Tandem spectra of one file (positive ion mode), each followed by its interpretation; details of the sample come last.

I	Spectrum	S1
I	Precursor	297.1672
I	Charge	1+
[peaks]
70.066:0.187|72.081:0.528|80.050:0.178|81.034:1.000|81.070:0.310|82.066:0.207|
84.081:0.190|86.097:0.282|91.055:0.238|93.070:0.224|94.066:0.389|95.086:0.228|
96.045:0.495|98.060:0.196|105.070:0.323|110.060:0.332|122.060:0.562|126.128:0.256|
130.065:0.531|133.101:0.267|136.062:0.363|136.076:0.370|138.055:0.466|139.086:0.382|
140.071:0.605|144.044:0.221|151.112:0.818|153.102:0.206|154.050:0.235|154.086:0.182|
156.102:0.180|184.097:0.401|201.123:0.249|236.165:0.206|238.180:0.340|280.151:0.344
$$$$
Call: Fragments with one fitting formula: 139.086 C7H11N2O+, 136.076 C8H10NO+, 136.062 C5H6N5+, 133.101 C10H13+, 130.065 C9H8N+, 126.128 C8H16N+, 122.060 C7H8NO+, 110.060 C6H8NO+, 105.070 C8H9+, 98.060 C5H8NO+, 96.045 C5H6NO+, 95.086 C7H11+, 94.066 C6H8N+, 93.070 C7H9+, 91.055 C7H7+, 86.097 C5H12N+, 84.081 C5H10N+, 82.066 C5H8N+, 81.070 C6H9+, 81.034 C5H5O+. Possible markers: 136.076 (tyrosine immonium), 136.062 (protonated adenine), 130.065 (indole methylene). Formula candidates: C12H21N6O3+ (score 0.09, explains 86%). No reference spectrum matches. Retention 9.1 min.

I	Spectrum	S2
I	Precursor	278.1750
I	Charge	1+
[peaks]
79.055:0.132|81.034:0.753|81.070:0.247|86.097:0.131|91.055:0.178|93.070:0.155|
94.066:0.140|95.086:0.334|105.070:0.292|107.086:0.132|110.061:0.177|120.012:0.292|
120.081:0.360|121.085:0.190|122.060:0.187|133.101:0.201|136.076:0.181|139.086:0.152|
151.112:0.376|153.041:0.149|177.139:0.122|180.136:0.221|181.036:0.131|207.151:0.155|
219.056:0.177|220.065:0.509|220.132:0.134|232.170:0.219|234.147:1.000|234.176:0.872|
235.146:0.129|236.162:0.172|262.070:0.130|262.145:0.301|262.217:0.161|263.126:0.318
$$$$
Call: C16H24NO3+; most likely C16H23NO3 as [M+H]+. No structure assigned. Retention 9.1 min.

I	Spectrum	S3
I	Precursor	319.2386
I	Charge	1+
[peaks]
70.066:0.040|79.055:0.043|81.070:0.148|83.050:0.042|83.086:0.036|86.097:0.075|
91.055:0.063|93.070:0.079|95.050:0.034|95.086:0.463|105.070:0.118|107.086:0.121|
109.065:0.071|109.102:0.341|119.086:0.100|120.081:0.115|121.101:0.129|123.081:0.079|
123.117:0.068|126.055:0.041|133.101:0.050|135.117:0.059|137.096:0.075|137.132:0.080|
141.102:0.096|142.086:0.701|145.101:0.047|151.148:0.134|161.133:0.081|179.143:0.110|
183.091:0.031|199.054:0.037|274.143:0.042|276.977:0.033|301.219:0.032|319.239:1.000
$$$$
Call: Fragments with one fitting formula: 161.133 C12H17+, 151.148 C11H19+, 145.101 C11H13+, 142.086 C7H12NO2+, 141.102 C7H13N2O+, 137.132 C10H17+, 137.096 C9H13O+, 135.117 C10H15+, 133.101 C10H13+, 126.055 C6H8NO2+, 123.117 C9H15+, 123.081 C8H11O+, 121.101 C9H13+, 120.081 C8H10N+, 119.086 C9H11+, 109.102 C8H13+, 109.065 C7H9O+, 107.086 C8H11+, 105.070 C8H9+, 95.086 C7H11+, 93.070 C7H9+, 91.055 C7H7+, 86.097 C5H12N+, 83.086 C6H11+, 83.050 C5H7O+, 81.070 C6H9+, 79.055 C6H7+. Possible markers: 120.081 (phenylalanine immonium). Formula candidates: C19H31N2O2+ (score 0.27, explains 100%). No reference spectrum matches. Retention 9.2 min.

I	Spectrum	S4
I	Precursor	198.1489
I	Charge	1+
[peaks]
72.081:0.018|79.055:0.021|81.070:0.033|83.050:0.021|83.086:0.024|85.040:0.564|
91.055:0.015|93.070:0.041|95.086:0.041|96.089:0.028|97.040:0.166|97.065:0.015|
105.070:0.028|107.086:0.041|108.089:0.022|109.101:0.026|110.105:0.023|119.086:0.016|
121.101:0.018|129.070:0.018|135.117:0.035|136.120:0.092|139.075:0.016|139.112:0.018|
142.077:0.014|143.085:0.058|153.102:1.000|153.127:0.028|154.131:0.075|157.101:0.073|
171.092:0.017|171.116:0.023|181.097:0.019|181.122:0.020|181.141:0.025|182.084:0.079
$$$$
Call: Ion formula probably C11H20NO2+. Some main peaks are unassigned, so the spectrum may be mixed. Retention 9.2 min.

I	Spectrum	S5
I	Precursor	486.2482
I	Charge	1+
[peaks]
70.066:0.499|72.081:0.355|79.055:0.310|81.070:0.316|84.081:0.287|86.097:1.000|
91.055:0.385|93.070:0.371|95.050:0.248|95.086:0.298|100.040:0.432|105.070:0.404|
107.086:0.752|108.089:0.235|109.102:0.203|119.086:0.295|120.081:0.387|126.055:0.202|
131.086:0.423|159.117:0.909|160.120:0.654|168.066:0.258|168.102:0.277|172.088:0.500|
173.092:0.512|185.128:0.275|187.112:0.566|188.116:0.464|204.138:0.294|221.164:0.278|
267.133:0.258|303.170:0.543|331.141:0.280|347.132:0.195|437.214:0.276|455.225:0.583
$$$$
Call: Fragments with one fitting formula: 173.092 C7H13N2O3+, 168.066 C8H10NO3+, 159.117 C12H15+, 131.086 C10H11+, 126.055 C6H8NO2+, 120.081 C8H10N+, 119.086 C9H11+, 109.102 C8H13+, 107.086 C8H11+, 105.070 C8H9+, 100.040 C4H6NO2+, 95.086 C7H11+, 95.050 C6H7O+, 93.070 C7H9+, 91.055 C7H7+, 86.097 C5H12N+, 81.070 C6H9+. Possible markers: 120.081 (phenylalanine immonium), 91.055 (benzyl or tropylium), 86.097 (leucine or isoleucine immonium). Formula: undetermined. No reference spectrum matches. Retention 9.2 min.

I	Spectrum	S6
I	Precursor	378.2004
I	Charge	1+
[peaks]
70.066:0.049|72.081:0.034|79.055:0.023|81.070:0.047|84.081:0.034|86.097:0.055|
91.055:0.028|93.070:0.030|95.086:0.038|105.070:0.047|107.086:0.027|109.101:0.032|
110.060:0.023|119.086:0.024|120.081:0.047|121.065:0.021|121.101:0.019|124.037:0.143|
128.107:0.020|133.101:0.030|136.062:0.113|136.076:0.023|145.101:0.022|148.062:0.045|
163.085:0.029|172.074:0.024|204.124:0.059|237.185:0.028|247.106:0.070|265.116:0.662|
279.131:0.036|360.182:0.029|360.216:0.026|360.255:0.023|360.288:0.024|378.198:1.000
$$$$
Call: Fragments with one fitting formula: 148.062 C6H6N5+, 136.062 C5H6N5+, 120.081 C8H10N+, 105.070 C8H9+, 95.086 C7H11+, 86.097 C5H12N+, 84.081 C5H10N+, 81.070 C6H9+. Possible markers: 136.062 (protonated adenine). Formula: undetermined. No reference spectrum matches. Retention 9.2 min.

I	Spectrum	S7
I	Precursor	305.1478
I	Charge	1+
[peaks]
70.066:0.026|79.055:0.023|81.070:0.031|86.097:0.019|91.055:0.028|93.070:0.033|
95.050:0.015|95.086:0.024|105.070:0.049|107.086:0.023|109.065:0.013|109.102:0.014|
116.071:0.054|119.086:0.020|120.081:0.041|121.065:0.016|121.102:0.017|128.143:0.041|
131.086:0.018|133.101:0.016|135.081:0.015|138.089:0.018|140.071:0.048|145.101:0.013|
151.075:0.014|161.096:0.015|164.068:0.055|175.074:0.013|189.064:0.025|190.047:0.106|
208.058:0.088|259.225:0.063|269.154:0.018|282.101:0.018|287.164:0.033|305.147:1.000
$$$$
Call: Fragments with one fitting formula: 161.096 C11H13O+, 145.101 C11H13+, 140.071 C7H10NO2+, 135.081 C9H11O+, 133.101 C10H13+, 131.086 C10H11+, 128.143 C8H18N+, 121.102 C9H13+, 121.065 C8H9O+, 120.081 C8H10N+, 119.086 C9H11+, 116.071 C5H10NO2+, 109.102 C8H13+, 109.065 C7H9O+, 107.086 C8H11+, 105.070 C8H9+, 95.086 C7H11+, 95.050 C6H7O+, 93.070 C7H9+, 91.055 C7H7+, 86.097 C5H12N+, 81.070 C6H9+, 79.055 C6H7+. Possible markers: 120.081 (phenylalanine immonium), 91.055 (benzyl or tropylium), 86.097 (leucine or isoleucine immonium). Formula: undetermined. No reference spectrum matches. Retention 9.3 min.

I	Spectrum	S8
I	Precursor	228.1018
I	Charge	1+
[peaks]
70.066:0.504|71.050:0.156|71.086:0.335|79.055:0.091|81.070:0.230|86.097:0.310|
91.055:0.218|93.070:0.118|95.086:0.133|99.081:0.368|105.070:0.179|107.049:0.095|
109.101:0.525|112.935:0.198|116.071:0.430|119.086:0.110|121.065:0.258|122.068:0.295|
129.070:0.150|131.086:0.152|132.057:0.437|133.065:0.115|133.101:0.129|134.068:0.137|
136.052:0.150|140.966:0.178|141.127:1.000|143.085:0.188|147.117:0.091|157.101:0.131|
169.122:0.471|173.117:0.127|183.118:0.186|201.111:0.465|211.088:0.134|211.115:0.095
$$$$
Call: Ion formula probably C14H14NO2+. This ion alone may not settle the call. Retention 9.3 min.

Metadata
Acquired on: Q Exactive
Study design: Streptomyces sp. 11-1-2, a potato scab pathogen, was cultured on two nutrient-rich agar media to profile its specialized metabolites, including the phytotoxins nigericin and geldanamycin. Extracts from strain cultures were compared with medium-only controls.
Sample metadata: run type: medium control; medium: modified maltose-yeast extract-malt extract agar
Study: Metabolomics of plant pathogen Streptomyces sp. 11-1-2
Keywords: Streptomyces, Phytotoxin, Plant pathogen, metabolomics
Accession: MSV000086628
